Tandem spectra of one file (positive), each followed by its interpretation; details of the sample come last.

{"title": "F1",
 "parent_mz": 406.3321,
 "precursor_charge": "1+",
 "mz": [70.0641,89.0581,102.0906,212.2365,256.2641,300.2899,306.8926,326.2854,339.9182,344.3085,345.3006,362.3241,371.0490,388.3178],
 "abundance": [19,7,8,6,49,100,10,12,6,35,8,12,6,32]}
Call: Formula candidates: C25H44NO3+, score 0.81. If right, neutral C25H43NO3, [M+H]+. Under C25H44NO3+: peaks explained: 326.2854 C23H36N+, 300.2899 C18H38NO2+, 256.2641 C16H34NO+, 102.0906 C5H12NO+. tR 830 s.

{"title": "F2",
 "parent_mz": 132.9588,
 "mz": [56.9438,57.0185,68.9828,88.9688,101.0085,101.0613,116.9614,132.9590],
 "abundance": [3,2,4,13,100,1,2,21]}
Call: Reads as inorganic or metal-containing ion. A better scan would help confirm this. Estimated probability 0.78. tR 813 s.

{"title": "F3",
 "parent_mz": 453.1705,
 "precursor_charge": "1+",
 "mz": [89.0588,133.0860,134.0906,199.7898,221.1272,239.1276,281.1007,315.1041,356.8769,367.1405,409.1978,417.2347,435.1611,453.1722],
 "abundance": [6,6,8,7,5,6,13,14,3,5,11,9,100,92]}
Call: Formula candidates: C21H29N2O7S+, score 0.43. tR 804 s.

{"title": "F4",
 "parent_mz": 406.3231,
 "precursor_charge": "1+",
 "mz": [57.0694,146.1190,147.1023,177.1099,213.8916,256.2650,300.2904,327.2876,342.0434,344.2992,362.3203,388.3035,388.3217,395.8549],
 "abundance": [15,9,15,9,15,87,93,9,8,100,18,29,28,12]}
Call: Unassigned. tR 828 s.

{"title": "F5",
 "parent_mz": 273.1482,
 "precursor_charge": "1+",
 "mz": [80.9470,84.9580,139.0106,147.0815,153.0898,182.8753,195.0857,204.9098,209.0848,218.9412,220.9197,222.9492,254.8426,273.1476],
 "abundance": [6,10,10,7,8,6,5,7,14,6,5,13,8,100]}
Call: No annotation. tR 818 s.

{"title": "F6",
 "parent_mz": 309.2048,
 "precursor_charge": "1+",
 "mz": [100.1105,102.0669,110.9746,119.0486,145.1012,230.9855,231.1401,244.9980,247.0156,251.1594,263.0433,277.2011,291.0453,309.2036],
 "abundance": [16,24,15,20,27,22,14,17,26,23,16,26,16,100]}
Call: No confident match or formula. tR 817 s.

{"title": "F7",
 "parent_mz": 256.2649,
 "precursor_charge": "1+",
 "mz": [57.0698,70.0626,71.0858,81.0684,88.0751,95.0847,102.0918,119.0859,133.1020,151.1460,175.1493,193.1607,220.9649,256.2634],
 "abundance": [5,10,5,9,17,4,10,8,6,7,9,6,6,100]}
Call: Ion formula probably C16H34NO+. tR 825 s.

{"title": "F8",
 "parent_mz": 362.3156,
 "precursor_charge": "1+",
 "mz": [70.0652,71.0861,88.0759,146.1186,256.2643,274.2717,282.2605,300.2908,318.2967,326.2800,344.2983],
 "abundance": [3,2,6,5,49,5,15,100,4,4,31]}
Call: Unassigned. tR 827 s.

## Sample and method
Organism or sample type: Mus musculus
Acquired on: 6545 Q-TOF LC/MS
Study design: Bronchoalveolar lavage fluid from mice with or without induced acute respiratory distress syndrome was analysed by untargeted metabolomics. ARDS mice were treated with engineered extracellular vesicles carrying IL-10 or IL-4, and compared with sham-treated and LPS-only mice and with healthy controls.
Sample: treatment: untreated control; health: healthy; material: bronchoalveolar lavage fluid; latitude and longitude as deposited: 40.00 N, 83.02 W; extract: chloroform-methanol-water (1:3:1)
Data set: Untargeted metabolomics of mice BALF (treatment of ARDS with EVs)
